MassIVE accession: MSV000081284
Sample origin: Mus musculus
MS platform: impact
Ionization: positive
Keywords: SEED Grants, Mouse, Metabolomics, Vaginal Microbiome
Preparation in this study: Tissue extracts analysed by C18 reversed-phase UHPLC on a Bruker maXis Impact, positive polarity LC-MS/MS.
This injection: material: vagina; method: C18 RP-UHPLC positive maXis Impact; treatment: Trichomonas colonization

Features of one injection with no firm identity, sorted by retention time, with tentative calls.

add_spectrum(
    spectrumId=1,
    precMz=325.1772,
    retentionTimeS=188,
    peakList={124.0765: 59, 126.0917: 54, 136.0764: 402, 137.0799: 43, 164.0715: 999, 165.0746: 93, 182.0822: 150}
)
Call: Best ion formula, uncertain: C16H25N2O5+. The call may need more than this one scan.
Assigned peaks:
- 124.0765 = C7H10NO+
- 126.0917 = C7H12NO+ (C9H13NO4 lost)
- 136.0764 = C8H10NO+ (C8H15NO4 lost)
- 164.0715 = C9H10NO2+ (C7H15NO3 lost)
- 182.0822 = C9H12NO3+ (C7H13NO2 lost)

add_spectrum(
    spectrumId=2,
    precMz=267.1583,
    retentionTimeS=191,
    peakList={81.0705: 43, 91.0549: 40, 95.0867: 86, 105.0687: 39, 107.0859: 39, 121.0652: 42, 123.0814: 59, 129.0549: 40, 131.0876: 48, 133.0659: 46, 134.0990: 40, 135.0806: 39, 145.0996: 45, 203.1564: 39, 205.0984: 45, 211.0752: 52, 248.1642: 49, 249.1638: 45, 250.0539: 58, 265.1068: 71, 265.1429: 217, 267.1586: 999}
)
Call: Best ion formula, uncertain: C15H23O4+. This scan alone may not settle the call.

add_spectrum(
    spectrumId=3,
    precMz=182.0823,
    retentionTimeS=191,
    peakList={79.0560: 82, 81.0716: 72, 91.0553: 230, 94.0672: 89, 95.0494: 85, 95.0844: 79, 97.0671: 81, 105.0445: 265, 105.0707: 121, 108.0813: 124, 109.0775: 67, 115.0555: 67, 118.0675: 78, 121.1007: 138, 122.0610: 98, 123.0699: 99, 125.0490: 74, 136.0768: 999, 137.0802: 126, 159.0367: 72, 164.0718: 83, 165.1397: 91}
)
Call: Best ion formula, uncertain: C9H12NO3+.
Assigned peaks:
- 91.0553 = C7H7+ (C2H5NO3 lost)
- 95.0494 = C6H7O+ (C3H5NO2 lost)
- 105.0707 = C8H9+ (CH3NO3 lost)
- 108.0813 = C7H10N+ (C2H2O3 lost)
- 122.0610 = C7H8NO+ (C2H4O2 lost)
- 136.0768 = C8H10NO+ (CH2O2 lost)
- 164.0718 = C9H10NO2+ (H2O lost)

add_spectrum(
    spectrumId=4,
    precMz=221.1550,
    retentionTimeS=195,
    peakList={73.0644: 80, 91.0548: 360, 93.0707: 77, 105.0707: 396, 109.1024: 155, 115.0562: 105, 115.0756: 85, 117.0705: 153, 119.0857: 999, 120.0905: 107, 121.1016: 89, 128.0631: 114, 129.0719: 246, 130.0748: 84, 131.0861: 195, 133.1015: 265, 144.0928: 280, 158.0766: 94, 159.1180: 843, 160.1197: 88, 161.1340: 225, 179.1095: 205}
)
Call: Best ion formula, uncertain: C14H21O2+. The call may need more than this one scan.
Assigned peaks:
- 73.0644 = C4H9O+ (C10H12O lost)
- 91.0548 = C7H7+ (C7H14O2 lost)
- 93.0707 = C7H9+ (C7H12O2 lost)
- 105.0707 = C8H9+ (C6H12O2 lost)
- 115.0756 = C6H11O2+ (C8H10 lost)
- 117.0705 = C9H9+ (C5H12O2 lost)
- 119.0857 = C9H11+ (C5H10O2 lost)
- 121.1016 = C9H13+ (C5H8O2 lost)
- 131.0861 = C10H11+ (C4H10O2 lost)
- 133.1015 = C10H13+ (C4H8O2 lost)
- 144.0928 = C11H12+•
- 159.1180 = C12H15+ (C2H6O2 lost)

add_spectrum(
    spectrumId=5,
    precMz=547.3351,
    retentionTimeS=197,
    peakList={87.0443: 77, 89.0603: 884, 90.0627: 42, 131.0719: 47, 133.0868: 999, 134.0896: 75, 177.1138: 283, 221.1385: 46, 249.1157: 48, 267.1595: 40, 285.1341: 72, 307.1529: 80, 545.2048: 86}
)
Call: [M+H]+ of C24H50O13, probably dodecaethylene glycol, OCCOCCOCCOCCOCCOCCOCCOCCOCCOCCOCCOCCO. Class: Organooxygen compounds.
Possible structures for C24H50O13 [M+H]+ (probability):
- 0.80 dodecaethylene glycol, OCCOCCOCCOCCOCCOCCOCCOCCOCCOCCOCCOCCO
- 0.20 not listed
Assigned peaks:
- 87.0443 = C4H7O2+
- 89.0603 = C4H9O2+ from *CCOCCO
- 133.0868 = C6H13O3+ from *CCOCCOCCO
- 221.1385 = C10H21O5+ from *CCOCCOCCOCCOCCO
- 267.1595 = C15H23O4+
- 285.1341 = C14H21O6+

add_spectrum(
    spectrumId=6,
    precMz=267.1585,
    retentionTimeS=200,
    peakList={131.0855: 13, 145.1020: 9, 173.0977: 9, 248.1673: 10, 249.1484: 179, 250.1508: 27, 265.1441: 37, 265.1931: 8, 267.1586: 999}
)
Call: Best ion formula, uncertain: C15H23O4+. This scan alone may not settle the call.
Possible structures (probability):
- 0.04 CC1=COC2OC3(C)CCC4C(C)CCC1C24OO3 as [M+H]+
- 0.03 Dihydroartemisinin, CC1CCC2C(C)C(O)OC3OC4(C)CCC1C32OO4 as [M+H-H2O]+
- 0.03 Deoxyartemisinin, CC1CCC2C(C)C(=O)OC3OC4(C)CCC1C32O4 as [M+H]+
- 0.90 not listed
Assigned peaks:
- 131.0855 = C10H11+ (C5H12O4 lost)
- 145.1020 = C11H13+ (C4H10O4 lost)
- 249.1484 = C15H21O3+ (H2O lost)
- 267.1586 = C15H23O4+ (precursor)

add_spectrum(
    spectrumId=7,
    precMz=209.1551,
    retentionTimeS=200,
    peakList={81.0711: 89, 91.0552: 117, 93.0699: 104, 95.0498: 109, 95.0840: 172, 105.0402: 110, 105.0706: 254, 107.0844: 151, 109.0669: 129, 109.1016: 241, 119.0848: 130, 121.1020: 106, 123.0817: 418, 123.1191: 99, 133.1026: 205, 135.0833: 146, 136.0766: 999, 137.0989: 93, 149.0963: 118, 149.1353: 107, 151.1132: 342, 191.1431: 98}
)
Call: The ion is C13H21O2+. Another ion of the same compound would help confirm this.

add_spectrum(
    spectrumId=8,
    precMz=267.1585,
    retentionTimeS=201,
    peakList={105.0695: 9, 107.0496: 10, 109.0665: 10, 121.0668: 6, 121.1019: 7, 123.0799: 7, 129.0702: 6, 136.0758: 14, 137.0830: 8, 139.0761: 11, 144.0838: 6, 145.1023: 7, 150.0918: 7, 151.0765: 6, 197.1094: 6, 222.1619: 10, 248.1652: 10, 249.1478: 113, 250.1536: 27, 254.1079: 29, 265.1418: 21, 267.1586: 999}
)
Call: The ion is C13H24NaO4+. This scan alone may not settle the call.

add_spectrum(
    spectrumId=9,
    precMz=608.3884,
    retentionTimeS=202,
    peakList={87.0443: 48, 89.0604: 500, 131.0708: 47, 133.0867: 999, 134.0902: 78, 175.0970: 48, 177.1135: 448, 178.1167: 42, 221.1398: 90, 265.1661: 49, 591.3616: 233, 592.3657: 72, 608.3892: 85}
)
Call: [M+NH4]+ of C26H54O14, probably HO-PEG13-OH, OCCOCCOCCOCCOCCOCCOCCOCCOCCOCCOCCOCCOCCO. Class: Organooxygen compounds.
Possible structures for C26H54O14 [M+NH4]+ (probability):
- 0.86 HO-PEG13-OH, OCCOCCOCCOCCOCCOCCOCCOCCOCCOCCOCCOCCOCCO
- 0.14 not listed
Assigned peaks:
- 87.0443 = C4H7O2+
- 89.0604 = C4H9O2+ from *CCOCCO
- 131.0708 = C6H11O3+
- 133.0867 = C6H13O3+ from *CCOCCOCCO
- 175.0970 = C8H15O4+
- 265.1661 = C12H25O6+ from *CCOCCOCCOCCOCCOCCO
- 591.3616 = C26H55O14+ (NH3 lost)
- 608.3892 = C26H58NO14+ (precursor)

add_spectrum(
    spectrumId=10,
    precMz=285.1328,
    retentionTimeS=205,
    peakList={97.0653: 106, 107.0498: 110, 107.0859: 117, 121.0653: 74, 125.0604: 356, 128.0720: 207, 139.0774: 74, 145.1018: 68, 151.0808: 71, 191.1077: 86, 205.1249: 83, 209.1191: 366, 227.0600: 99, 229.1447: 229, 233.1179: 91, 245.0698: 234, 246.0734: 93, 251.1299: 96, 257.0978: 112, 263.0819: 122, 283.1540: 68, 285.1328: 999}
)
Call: The ion is C12H22NaO6+. Another ion of the same compound would help confirm this.

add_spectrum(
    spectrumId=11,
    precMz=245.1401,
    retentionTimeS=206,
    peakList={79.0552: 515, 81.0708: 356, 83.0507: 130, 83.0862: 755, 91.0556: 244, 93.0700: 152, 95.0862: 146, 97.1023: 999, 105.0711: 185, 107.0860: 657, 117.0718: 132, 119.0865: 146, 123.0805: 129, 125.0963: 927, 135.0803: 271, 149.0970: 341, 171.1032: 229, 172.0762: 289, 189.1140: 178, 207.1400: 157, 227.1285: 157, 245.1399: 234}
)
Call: Best ion formula, uncertain: C12H21O5+. This scan alone may not settle the call.
Assigned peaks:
- 79.0552 = C6H7+ (C6H14O5 lost)
- 81.0708 = C6H9+ (C6H12O5 lost)
- 83.0862 = C6H11+ (C6H10O5 lost)
- 93.0700 = C7H9+ (C5H12O5 lost)
- 95.0862 = C7H11+ (C5H10O5 lost)
- 97.1023 = C7H13+ (C5H8O5 lost)
- 107.0860 = C8H11+ (C4H10O5 lost)
- 119.0865 = C9H11+ (C3H10O5 lost)
- 123.0805 = C8H11O+ (C4H10O4 lost)
- 125.0963 = C8H13O+ (C4H8O4 lost)
- 135.0803 = C9H11O+ (C3H10O4 lost)
- 149.0970 = C10H13O+ (C2H8O4 lost)
- 227.1285 = C12H19O4+ (H2O lost)
- 245.1399 = C12H21O5+ (precursor)

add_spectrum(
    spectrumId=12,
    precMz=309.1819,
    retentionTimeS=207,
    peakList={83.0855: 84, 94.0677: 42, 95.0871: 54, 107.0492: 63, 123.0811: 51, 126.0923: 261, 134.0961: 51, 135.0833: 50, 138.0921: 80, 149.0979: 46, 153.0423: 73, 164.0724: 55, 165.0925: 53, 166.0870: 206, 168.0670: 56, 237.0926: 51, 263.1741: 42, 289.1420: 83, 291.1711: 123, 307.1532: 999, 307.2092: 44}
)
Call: Best ion formula, uncertain: C16H25N2O4+. The call may need more than this one scan.

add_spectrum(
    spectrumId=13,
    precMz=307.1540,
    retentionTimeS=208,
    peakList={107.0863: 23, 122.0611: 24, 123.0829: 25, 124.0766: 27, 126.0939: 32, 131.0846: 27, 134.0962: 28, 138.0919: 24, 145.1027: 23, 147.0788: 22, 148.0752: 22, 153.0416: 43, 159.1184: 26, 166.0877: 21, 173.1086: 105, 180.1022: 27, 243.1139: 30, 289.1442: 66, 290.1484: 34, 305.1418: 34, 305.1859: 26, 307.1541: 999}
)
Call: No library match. Formula: undetermined. Precursor loses H2O to 289.1442. Fragments with one fitting formula: 138.0919 C8H12NO+, 134.0962 C9H12N+, 124.0766 C7H10NO+, 107.0863 C8H11+.

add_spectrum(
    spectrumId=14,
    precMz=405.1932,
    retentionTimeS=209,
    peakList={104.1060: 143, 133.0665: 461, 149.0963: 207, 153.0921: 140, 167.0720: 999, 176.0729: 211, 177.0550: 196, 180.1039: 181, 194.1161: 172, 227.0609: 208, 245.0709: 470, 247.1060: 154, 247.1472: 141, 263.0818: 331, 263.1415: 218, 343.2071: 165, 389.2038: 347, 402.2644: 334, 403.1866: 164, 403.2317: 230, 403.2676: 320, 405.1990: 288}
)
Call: The ion is C22H29O7+. This scan alone may not settle the call. Much of the strong signal is not assigned to this ion.

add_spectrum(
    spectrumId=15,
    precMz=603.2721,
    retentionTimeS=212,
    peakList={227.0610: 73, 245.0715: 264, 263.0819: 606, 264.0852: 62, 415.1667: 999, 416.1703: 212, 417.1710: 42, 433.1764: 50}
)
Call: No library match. Ranked ion formulas (unconfirmed): C34H39N2O8+, score 0.19.

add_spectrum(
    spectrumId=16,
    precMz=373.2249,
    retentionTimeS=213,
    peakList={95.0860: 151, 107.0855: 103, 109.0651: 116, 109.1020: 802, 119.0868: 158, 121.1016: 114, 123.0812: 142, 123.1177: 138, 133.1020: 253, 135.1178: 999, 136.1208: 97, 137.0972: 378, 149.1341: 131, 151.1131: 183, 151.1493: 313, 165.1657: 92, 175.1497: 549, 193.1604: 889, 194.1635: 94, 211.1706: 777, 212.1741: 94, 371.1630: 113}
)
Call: Ion C19H33O7+, likely [M+H]+ of C19H32O7; structure open. Class: Fatty Acyls.
Possible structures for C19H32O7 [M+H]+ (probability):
- 0.12 CC1=CC(=O)CC(C)(C)C1CCC(C)OC1OC(CO)C(O)C(O)C1O
- 0.88 not listed
Assigned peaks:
- 95.0860 = C7H11+
- 107.0855 = C8H11+
- 109.0651 = C7H9O+
- 109.1020 = C8H13+
- 121.1016 = C9H13+
- 123.0812 = C8H11O+
- 123.1177 = C9H15+
- 133.1020 = C10H13+
- 135.1178 = C10H15+
- 137.0972 = C9H13O+
- 151.1493 = C11H19+
- 211.1706 = C13H23O2+ (C6H10O5 lost)

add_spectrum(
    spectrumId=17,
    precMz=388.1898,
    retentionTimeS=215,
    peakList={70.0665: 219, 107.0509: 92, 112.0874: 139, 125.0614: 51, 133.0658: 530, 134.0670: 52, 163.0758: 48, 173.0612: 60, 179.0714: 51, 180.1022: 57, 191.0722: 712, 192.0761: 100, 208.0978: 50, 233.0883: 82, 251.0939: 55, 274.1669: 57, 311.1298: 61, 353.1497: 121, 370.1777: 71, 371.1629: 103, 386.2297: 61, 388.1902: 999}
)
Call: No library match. Formula: undetermined. Precursor loses NH3 to 371.1629, H2O to 370.1777.

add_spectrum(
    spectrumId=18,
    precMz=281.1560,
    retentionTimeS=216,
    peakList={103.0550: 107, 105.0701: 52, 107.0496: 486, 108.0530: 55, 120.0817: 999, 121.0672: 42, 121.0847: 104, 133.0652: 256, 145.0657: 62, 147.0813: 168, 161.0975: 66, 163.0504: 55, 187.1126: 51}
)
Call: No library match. Formula: undetermined. Fragments with one fitting formula: 107.0496 C7H7O+, 105.0701 C8H9+, 103.0550 C8H7+.

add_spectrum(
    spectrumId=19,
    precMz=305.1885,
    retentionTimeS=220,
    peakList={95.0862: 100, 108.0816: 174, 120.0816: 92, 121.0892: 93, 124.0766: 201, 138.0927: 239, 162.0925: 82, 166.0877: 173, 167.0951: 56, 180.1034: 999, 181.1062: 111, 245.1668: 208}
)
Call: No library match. Formula: undetermined. Precursor loses C2H4O2 to 245.1668. Fragments with one fitting formula: 124.0766 C7H10NO+, 120.0816 C8H10N+, 108.0816 C7H10N+, 95.0862 C7H11+.

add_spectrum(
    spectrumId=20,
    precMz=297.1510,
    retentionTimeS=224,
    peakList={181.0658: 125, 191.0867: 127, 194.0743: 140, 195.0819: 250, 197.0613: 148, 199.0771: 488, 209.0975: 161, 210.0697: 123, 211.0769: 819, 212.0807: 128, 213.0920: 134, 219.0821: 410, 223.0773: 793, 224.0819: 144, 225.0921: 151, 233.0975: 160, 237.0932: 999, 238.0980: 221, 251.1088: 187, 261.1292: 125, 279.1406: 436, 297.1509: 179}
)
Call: Reads as metal adduct ion. This scan alone may not settle the call.

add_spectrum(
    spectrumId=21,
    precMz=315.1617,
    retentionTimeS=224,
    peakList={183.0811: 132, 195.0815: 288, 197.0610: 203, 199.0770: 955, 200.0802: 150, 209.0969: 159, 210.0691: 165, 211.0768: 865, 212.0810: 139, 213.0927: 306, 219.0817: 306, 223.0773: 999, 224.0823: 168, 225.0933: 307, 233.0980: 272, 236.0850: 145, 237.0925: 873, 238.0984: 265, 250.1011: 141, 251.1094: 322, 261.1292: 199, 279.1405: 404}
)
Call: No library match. Formula: undetermined. Precursor loses 2 H2O to 279.1405, 3 H2O to 261.1292.

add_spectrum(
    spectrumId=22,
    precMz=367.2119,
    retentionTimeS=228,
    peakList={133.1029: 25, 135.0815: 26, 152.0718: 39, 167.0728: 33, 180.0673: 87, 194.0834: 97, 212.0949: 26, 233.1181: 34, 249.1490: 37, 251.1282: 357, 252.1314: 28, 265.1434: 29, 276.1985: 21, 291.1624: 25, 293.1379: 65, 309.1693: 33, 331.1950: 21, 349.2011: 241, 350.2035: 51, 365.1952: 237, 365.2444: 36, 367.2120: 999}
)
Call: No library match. Ranked ion formulas (unconfirmed): C20H31O6+, score 0.94. Top candidate: [M+H]+ of C20H30O6. Assuming C20H31O6+: peaks explained: 349.2011 C20H29O5+, 309.1693 C17H25O5+, 293.1379 C16H21O5+, 265.1434 C15H21O4+, 251.1282 C14H19O4+, 249.1490 C15H21O3+, 233.1181 C14H17O3+, 135.0815 C9H11O+. Precursor loses H2O to 349.2011.
